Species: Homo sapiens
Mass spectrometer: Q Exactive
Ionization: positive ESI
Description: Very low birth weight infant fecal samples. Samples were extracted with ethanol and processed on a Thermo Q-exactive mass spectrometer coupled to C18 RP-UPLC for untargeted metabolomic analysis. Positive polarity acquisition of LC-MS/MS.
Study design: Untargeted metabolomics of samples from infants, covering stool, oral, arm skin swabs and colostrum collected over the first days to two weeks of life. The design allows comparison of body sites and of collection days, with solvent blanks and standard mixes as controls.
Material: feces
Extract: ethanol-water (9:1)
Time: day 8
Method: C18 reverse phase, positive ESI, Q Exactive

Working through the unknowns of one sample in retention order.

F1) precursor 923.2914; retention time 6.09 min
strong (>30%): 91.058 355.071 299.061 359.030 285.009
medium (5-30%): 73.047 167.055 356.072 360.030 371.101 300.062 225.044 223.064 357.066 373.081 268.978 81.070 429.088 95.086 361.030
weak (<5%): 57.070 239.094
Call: Reads as siloxane background ion.

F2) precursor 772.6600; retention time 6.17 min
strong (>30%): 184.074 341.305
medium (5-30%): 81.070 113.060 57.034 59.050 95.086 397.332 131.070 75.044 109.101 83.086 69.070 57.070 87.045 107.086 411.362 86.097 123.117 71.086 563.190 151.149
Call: Small ions: 151.149 C11H19+, 123.117 C9H15+, 109.101 C8H13+, 107.086 C8H11+, 95.086 C7H11+, 87.045 C4H7O2+, 86.097 C5H12N+, 83.086 C6H11+, 81.070 C6H9+, 75.044 C3H7O2+, 71.086 C5H11+, 69.070 C5H9+, 59.050 C3H7O+, 57.070 C4H9+, 57.034 C3H5O+.

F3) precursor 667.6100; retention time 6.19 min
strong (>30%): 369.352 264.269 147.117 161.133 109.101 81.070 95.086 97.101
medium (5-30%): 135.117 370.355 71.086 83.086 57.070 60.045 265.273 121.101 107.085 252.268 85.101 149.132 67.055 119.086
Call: Small ions: 161.133 C12H17+, 149.132 C11H17+, 147.117 C11H15+, 135.117 C10H15+, 121.101 C9H13+, 119.086 C9H11+, 109.101 C8H13+, 107.085 C8H11+, 97.101 C7H13+, 95.086 C7H11+, 85.101 C6H13+, 83.086 C6H11+, 81.070 C6H9+, 71.086 C5H11+, 67.055 C5H7+, 60.045 C2H6NO+, 57.070 C4H9+. Candidate ion formulas, none certain: C44H79N2O2+, score 0.18.

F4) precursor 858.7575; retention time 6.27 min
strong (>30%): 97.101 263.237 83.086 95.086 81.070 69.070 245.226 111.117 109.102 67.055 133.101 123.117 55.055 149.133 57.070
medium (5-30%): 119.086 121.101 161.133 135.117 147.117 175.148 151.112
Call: Tentative composition C54H100NO6+.
Assigned peaks: 263.237 = C18H31O+ | 245.226 = C18H29+ | 175.148 = C13H19+ | 161.133 = C12H17+ | 151.112 = C10H15O+ | 149.133 = C11H17+ | 147.117 = C11H15+ | 135.117 = C10H15+ | 133.101 = C10H13+ | 123.117 = C9H15+ | 121.101 = C9H13+ | 119.086 = C9H11+ | 111.117 = C8H15+ | 109.102 = C8H13+ | 97.101 = C7H13+ | 95.086 = C7H11+ | 83.086 = C6H11+ | 81.070 = C6H9+ | 69.070 = C5H9+ | 67.055 = C5H7+ | 57.070 = C4H9+ | 55.055 = C4H7+

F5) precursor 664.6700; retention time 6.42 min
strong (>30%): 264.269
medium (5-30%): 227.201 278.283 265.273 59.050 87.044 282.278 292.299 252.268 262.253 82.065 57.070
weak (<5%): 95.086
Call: Small ions: 87.044 C4H7O2+, 82.065 C5H8N+, 59.050 C3H7O+, 57.070 C4H9+.

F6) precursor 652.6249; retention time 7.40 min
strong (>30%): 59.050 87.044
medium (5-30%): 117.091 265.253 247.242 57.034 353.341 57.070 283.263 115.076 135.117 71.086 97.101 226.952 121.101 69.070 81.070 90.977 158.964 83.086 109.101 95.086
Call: Tentative composition C41H82NO4+.
Assigned peaks: 353.341 = C23H45O2+ | 283.263 = C18H35O2+ | 265.253 = C18H33O+ | 247.242 = C18H31+ | 135.117 = C10H15+ | 121.101 = C9H13+ | 117.091 = C6H13O2+ | 115.076 = C6H11O2+ | 109.101 = C8H13+ | 97.101 = C7H13+ | 95.086 = C7H11+ | 87.044 = C4H7O2+ | 83.086 = C6H11+ | 81.070 = C6H9+ | 71.086 = C5H11+ | 69.070 = C5H9+ | 59.050 = C3H7O+ | 57.070 = C4H9+ | 57.034 = C3H5O+

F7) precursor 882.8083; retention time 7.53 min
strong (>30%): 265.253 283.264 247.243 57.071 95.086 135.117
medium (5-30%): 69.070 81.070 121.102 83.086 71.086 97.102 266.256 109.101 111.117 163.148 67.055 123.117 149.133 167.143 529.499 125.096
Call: Tentative composition C54H108NO7+.
Assigned peaks: 283.264 = C18H35O2+ | 265.253 = C18H33O+ | 247.243 = C18H31+ | 167.143 = C11H19O+ | 163.148 = C12H19+ | 149.133 = C11H17+ | 135.117 = C10H15+ | 125.096 = C8H13O+ | 123.117 = C9H15+ | 121.102 = C9H13+ | 111.117 = C8H15+ | 109.101 = C8H13+ | 97.102 = C7H13+ | 95.086 = C7H11+ | 83.086 = C6H11+ | 81.070 = C6H9+ | 71.086 = C5H11+ | 69.070 = C5H9+ | 67.055 = C5H7+ | 57.071 = C4H9+
Possible structures for C54H104O7 [M+NH4]+ (probability): CCCCCCC(O)CCCCCCCCCCC(=O)OC(CCCCCC)CCCCCCCCCCC(=O)OC(CCCCCC)CCCCCCCCCCC(=O)O, p=0.33 | other, p=0.67

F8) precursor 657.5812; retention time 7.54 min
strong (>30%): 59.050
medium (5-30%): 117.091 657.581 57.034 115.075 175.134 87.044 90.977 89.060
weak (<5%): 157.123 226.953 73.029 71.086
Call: Candidate ion formulas, none certain: C43H77O4+, score 0.59. Top candidate: [M+H]+ of C43H76O4. If C43H77O4+: assigned ions: 175.134 C9H19O3+, 157.123 C9H17O2+, 117.091 C6H13O2+, 115.075 C6H11O2+, 87.044 C4H7O2+, 73.029 C3H5O2+, 71.086 C5H11+, 59.050 C3H7O+, 57.034 C3H5O+.

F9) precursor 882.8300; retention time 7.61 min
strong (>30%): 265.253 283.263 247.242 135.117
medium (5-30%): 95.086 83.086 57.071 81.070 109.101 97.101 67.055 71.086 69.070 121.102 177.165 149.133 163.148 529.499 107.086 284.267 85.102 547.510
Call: Small ions: 163.148 C12H19+, 149.133 C11H17+, 135.117 C10H15+, 121.102 C9H13+, 109.101 C8H13+, 107.086 C8H11+, 97.101 C7H13+, 95.086 C7H11+, 85.102 C6H13+, 83.086 C6H11+, 81.070 C6H9+, 71.086 C5H11+, 69.070 C5H9+, 67.055 C5H7+, 57.071 C4H9+.
